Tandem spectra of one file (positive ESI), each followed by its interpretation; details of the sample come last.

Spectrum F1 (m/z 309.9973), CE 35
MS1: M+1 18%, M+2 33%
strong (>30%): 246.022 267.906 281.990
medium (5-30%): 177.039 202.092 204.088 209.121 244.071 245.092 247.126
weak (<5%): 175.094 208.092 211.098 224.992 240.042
Likely inorganic or metal-containing ion. A better scan would help confirm this. Confidence 0.78. Observed at 3334 s.

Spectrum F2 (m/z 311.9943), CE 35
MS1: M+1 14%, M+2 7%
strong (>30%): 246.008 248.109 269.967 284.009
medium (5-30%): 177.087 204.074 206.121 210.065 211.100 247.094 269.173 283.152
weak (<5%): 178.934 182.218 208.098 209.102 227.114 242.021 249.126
Likely inorganic or metal-containing ion. A better scan would help confirm this. Confidence 0.78. Observed at 3335 s.

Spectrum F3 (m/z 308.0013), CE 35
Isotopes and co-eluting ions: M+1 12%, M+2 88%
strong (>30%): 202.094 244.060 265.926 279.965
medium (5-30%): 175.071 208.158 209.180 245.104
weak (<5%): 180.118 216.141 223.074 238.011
Likely inorganic or metal-containing ion. A better scan would help confirm this. Confidence 0.78. Observed at 3336 s.

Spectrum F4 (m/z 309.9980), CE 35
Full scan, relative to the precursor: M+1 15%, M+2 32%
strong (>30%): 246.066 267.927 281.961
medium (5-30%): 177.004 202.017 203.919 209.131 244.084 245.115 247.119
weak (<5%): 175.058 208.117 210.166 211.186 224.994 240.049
Likely inorganic or metal-containing ion. A better scan would help confirm this. Confidence 0.78. Observed at 3336 s.

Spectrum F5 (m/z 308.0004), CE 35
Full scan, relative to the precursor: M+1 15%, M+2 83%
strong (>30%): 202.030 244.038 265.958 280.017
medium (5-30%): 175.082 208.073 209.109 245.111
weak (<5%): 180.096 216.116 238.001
Likely inorganic or metal-containing ion. A better scan would help confirm this. Confidence 0.78. Observed at 3337 s.

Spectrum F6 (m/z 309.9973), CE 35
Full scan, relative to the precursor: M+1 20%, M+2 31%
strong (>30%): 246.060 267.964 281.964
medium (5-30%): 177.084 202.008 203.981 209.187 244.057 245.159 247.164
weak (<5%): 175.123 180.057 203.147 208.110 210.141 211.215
Likely inorganic or metal-containing ion. A better scan would help confirm this. Confidence 0.78. Observed at 3337 s.

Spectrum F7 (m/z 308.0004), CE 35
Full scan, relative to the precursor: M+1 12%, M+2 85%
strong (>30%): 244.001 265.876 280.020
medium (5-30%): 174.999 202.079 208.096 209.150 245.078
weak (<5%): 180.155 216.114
Likely inorganic or metal-containing ion. A better scan would help confirm this. Confidence 0.78. Observed at 3338 s.

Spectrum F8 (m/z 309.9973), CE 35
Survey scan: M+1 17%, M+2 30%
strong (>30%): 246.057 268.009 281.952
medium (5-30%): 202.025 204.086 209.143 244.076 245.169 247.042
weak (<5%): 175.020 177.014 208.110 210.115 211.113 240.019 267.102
Likely inorganic or metal-containing ion. A better scan would help confirm this. Confidence 0.78. Observed at 3339 s.

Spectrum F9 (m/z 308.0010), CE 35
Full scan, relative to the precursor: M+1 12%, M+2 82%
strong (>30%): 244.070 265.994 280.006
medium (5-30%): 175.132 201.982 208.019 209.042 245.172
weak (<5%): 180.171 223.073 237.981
Likely inorganic or metal-containing ion. A better scan would help confirm this. Confidence 0.78. Observed at 3340 s.

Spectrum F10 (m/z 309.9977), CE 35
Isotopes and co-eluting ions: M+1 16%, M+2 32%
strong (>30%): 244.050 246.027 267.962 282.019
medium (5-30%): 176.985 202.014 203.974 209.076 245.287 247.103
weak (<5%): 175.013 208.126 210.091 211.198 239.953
Likely inorganic or metal-containing ion. A better scan would help confirm this. Confidence 0.78. Observed at 3340 s.

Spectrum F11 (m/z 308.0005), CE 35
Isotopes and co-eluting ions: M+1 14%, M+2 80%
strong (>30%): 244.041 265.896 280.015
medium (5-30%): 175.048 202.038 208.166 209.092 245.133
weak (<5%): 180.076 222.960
Likely inorganic or metal-containing ion. A better scan would help confirm this. Confidence 0.78. Observed at 3341 s.

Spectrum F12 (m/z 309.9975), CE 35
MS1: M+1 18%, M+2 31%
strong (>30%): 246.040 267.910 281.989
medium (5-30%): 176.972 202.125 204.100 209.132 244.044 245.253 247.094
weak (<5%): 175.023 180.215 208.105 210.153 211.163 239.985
Likely inorganic or metal-containing ion. A better scan would help confirm this. Confidence 0.78. Observed at 3342 s.

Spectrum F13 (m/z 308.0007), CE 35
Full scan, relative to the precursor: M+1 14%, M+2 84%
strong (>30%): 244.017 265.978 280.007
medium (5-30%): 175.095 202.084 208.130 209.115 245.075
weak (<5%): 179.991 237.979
Likely inorganic or metal-containing ion. A better scan would help confirm this. Confidence 0.78. Observed at 3343 s.

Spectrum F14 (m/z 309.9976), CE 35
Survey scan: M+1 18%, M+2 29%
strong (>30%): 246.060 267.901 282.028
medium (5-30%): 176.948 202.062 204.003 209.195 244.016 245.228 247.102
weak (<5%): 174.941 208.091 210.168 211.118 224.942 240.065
Likely inorganic or metal-containing ion. A better scan would help confirm this. Confidence 0.78. Observed at 3343 s.

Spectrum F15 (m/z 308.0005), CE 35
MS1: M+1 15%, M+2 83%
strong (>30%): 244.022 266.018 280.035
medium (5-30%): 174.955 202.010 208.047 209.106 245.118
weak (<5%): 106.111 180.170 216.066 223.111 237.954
Likely inorganic or metal-containing ion. A better scan would help confirm this. Confidence 0.78. Observed at 3344 s.

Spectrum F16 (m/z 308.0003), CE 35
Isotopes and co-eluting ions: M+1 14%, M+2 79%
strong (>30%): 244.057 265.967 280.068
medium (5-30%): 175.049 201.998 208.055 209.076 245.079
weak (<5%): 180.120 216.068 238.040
Likely inorganic or metal-containing ion. A better scan would help confirm this. Confidence 0.78. Observed at 3346 s.

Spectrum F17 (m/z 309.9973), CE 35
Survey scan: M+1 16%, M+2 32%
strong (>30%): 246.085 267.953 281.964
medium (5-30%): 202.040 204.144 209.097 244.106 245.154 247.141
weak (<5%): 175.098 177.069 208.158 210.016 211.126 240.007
Likely inorganic or metal-containing ion. A better scan would help confirm this. Confidence 0.78. Observed at 3346 s.

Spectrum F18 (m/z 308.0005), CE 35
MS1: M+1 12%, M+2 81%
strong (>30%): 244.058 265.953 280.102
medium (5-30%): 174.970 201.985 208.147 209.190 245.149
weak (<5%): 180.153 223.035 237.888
Likely inorganic or metal-containing ion. A better scan would help confirm this. Confidence 0.78. Observed at 3347 s.

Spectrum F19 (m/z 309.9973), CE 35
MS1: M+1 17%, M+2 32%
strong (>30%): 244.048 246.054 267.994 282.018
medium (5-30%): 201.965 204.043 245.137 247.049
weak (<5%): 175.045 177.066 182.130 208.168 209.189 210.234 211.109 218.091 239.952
Likely inorganic or metal-containing ion. A better scan would help confirm this. Confidence 0.78. Observed at 3347 s.

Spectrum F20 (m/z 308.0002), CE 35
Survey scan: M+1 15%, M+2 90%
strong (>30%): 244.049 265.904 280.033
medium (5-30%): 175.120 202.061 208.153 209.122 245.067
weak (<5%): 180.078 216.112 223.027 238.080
Likely inorganic or metal-containing ion. A better scan would help confirm this. Confidence 0.78. Observed at 3349 s.

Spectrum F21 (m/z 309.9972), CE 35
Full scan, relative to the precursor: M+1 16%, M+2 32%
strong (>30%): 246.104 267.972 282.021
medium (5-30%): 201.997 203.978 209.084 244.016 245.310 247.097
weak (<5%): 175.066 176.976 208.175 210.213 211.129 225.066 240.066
Likely inorganic or metal-containing ion. A better scan would help confirm this. Confidence 0.78. Observed at 3349 s.

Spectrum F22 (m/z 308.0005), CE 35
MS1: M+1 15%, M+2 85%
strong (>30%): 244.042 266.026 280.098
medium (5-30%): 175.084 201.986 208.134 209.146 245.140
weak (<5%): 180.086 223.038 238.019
Likely inorganic or metal-containing ion. A better scan would help confirm this. Confidence 0.78. Observed at 3350 s.

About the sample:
Organism listed for the study: Brassica oleracea var. capitata
MS platform: LTQ-FT (Thermo Fisher Scientific)
This injection: cultivar: Hatukoi; organism: Brassica oleracea var. capitata; tissue: leaf
Dataset: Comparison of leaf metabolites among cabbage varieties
